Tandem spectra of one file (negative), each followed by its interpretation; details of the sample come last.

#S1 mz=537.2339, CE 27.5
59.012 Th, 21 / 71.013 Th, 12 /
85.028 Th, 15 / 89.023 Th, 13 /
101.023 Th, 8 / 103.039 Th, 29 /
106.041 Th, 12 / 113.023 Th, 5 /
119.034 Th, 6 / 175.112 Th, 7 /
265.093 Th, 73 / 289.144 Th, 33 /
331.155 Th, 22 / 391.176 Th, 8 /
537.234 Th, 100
Mass differences fit C6H10O4 to 391.176. Small ions: 106.041 C5H4N3-. No formula scored well. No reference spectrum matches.

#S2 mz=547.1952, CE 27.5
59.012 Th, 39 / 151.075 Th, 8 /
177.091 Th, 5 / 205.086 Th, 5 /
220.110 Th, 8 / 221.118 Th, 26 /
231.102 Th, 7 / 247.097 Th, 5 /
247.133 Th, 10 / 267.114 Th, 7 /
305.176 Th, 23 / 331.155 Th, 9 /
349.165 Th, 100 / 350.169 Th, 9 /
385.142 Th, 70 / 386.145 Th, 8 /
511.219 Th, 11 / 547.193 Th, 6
Mass differences fit HCl to 511.219, C6H10O5 to 385.142. No formula scored well. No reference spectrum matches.

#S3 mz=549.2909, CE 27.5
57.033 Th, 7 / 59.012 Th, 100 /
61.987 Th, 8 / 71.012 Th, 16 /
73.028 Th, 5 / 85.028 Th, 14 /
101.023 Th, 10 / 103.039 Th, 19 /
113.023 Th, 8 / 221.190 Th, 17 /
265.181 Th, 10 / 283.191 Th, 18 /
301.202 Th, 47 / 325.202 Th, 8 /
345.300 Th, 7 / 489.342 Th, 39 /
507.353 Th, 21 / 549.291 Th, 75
Composition C26H45O12-; not identified further.

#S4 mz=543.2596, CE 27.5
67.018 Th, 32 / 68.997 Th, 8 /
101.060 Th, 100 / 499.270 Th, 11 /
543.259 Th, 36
C30H39O9-; most likely C30H40O9 as [M-H]-. No structure assigned.

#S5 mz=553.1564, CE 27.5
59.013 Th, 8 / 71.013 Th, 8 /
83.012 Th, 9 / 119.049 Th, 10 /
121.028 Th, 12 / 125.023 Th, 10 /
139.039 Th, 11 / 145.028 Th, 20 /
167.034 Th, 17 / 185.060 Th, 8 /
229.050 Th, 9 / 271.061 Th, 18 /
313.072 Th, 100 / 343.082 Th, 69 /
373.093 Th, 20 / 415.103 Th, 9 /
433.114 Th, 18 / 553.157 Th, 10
Tentatively O=C(c1ccccc1)c1c(O)c(C2OC(CO)C(O)C(O)C2O)c(O)c(C2OC(CO)C(O)C(O)C2O)c1O or a related isomer (C25H30O14, [M-H]-).
Annotated peaks: 185.060 C12H9O2-; 229.050 C13H9O4-; 271.061 C15H11O5-; 313.072 C17H13O6-; 343.082 C18H15O7-; 373.093 C19H17O8-; 433.114 C21H21O10-; 553.157 C25H29O14- precursor
Chance of each structure for C25H30O14 [M-H]-: O=C(c1ccccc1)c1c(O)c(C2OC(CO)C(O)C(O)C2O)c(O)c(C2OC(CO)C(O)C(O)C2O)c1O, p=26%; none of these, p=74%

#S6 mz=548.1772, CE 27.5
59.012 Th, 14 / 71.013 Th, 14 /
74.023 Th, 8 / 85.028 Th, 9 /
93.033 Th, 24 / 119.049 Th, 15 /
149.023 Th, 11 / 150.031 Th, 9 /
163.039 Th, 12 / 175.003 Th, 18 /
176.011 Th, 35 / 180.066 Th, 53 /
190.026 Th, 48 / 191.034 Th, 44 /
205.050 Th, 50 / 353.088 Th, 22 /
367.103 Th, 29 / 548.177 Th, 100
Small ions: 150.031 C6H4N3O2-. No formula scored well. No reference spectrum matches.

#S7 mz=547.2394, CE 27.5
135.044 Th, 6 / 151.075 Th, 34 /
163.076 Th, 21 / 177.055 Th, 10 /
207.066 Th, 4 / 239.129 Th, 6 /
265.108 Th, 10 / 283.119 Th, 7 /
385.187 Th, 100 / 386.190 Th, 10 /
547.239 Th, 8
Tentative composition C25H39O13-.
Annotated peaks: 239.129 C13H19O4-; 265.108 C14H17O5-; 283.119 C14H19O6-; 385.187 C19H29O8-; 547.239 C25H39O13- precursor

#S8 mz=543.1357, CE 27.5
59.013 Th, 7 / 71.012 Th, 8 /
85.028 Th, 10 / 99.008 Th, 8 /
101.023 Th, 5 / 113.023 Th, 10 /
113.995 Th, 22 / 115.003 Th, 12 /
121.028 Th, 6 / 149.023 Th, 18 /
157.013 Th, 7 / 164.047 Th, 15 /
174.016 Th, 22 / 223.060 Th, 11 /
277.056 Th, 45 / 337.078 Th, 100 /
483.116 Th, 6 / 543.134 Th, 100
No formula scored well. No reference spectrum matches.

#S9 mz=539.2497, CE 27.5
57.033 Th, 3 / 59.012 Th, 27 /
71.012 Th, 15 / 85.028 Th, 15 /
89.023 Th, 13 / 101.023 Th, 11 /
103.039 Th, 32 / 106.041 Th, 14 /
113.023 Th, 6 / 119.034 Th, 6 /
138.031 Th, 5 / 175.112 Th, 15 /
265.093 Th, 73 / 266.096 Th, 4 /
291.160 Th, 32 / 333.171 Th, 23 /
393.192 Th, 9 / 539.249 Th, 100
Mass differences fit C6H10O4 to 393.192. Small ions: 138.031 C5H4N3O2-, 106.041 C5H4N3-. No formula scored well. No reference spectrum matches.

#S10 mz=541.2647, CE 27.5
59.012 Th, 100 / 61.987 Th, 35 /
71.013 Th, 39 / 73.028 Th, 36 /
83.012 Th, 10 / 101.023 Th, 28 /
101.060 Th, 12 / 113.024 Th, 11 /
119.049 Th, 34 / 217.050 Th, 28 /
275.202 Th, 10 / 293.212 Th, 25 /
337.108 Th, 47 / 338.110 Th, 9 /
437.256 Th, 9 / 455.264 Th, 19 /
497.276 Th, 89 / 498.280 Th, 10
Mass differences fit CO2 to 497.276, C3H2O3 to 455.264. No formula scored well. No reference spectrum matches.

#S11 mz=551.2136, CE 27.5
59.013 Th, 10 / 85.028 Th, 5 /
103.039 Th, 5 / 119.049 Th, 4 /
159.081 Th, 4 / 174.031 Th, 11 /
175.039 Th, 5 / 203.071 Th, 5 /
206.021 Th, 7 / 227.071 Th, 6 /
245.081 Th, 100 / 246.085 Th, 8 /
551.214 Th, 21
Tentative composition C27H35O12-. This spectrum alone may not be enough to confirm it.
Annotated peaks: 203.071 C12H11O3-; 227.071 C14H11O3-; 245.081 C14H13O4-; 551.214 C27H35O12- precursor

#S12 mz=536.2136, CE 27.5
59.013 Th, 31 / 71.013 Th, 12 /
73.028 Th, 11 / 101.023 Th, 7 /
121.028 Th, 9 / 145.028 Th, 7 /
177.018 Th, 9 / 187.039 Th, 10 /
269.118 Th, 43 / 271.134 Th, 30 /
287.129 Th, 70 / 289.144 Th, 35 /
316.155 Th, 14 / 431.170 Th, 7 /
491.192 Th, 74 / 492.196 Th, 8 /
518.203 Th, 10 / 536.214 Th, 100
Mass differences fit H2O to 518.203, CH3NO to 491.192. No formula scored well. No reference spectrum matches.

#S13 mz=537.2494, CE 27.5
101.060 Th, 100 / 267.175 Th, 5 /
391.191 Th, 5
C31H37O8-; most likely C31H38O8 as [M-H]-. No structure assigned.

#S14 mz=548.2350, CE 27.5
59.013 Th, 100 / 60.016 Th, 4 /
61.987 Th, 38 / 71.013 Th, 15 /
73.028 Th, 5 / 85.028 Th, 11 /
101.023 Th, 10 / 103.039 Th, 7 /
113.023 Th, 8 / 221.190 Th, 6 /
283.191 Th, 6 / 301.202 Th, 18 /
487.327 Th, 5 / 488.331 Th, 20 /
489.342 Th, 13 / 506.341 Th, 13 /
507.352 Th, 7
Tentative composition C24H38NO13-.

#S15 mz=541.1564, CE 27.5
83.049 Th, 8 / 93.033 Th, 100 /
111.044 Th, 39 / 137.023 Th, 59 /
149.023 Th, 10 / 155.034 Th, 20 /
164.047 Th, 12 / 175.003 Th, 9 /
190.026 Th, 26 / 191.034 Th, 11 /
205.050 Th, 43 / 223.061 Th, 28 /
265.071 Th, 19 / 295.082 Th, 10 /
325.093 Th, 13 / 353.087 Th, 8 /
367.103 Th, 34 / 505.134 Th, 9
No formula scored well. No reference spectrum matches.

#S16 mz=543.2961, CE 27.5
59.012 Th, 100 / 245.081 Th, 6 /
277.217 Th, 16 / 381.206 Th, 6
C31H43O8-; most likely C31H44O8 as [M-H]-. No structure assigned.

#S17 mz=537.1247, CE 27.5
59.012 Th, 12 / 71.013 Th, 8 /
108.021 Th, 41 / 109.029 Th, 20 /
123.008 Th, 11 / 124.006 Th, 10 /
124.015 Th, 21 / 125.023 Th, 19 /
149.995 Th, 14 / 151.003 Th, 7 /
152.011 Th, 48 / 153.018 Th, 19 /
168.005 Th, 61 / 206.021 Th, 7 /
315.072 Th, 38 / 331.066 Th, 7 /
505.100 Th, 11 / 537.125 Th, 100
Mass differences fit CH4O to 505.100. Small ions: 108.021 C4H2N3O-. No formula scored well. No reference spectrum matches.

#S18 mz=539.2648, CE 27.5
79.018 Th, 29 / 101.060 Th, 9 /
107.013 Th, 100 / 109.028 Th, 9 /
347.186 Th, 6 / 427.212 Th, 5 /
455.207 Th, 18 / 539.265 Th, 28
Tentative composition C31H39O8-.

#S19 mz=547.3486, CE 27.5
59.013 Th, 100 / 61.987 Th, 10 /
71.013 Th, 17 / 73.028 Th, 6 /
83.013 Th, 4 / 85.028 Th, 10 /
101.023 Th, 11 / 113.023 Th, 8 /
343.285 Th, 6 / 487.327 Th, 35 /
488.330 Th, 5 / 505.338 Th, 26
Mass differences fit C2H2O to 505.338, C2H4O2 to 487.327. No formula scored well. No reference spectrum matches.

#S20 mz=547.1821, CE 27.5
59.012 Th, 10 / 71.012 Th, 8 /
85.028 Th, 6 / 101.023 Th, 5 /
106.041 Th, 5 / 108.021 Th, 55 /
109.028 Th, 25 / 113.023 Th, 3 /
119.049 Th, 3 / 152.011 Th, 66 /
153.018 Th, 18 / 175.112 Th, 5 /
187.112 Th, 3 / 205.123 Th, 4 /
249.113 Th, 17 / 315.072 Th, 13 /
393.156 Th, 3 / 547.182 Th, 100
Small ions: 108.021 C4H2N3O-, 106.041 C5H4N3-. No formula scored well. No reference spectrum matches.

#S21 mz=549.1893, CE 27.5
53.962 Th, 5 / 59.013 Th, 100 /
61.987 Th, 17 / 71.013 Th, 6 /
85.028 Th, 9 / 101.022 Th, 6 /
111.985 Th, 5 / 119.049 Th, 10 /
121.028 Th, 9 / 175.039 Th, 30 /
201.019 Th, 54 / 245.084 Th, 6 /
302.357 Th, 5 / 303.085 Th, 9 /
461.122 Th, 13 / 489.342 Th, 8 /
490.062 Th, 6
No formula scored well. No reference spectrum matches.

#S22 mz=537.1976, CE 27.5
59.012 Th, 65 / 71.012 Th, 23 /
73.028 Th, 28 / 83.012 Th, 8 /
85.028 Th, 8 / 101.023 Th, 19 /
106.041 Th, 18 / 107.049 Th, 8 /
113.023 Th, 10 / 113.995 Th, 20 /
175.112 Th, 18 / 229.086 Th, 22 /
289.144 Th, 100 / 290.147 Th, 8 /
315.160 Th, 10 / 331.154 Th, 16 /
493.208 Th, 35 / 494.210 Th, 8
Mass differences fit CO2 to 493.208. Small ions: 106.041 C5H4N3-. No formula scored well. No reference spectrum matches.

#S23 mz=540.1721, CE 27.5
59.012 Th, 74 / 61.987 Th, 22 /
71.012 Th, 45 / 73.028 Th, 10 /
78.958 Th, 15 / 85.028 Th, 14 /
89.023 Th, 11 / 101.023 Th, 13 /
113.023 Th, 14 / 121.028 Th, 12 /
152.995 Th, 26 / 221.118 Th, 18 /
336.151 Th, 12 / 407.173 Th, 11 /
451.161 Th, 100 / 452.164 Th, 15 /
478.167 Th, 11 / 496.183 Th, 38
Mass differences fit CO2 to 496.183. No formula scored well. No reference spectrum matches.

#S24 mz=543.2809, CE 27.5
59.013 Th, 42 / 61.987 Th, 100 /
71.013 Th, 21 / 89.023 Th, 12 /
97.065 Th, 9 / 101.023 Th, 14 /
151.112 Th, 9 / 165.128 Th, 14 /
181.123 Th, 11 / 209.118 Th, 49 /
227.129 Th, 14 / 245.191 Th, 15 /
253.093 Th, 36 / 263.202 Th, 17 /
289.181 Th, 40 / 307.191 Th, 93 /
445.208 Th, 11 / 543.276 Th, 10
Composition C27H43O11-; not identified further.
Annotated peaks: 165.128 C11H17O-; 181.123 C11H17O2-; 209.118 C12H17O3-; 227.129 C12H19O4-; 245.191 C17H25O-; 253.093 C9H17O8-; 263.202 C17H27O2-; 289.181 C18H25O3-; 307.191 C18H27O4-; 445.208 C21H33O10- (C6H10O lost); 543.276 C27H43O11- precursor

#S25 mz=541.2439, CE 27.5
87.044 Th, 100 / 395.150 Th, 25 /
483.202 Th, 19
C30H37O9-; most likely C30H38O9 as [M-H]-. No structure assigned.

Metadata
Source given for the study: Citrus trifoliata
Acquired on: Q Exactive
Study: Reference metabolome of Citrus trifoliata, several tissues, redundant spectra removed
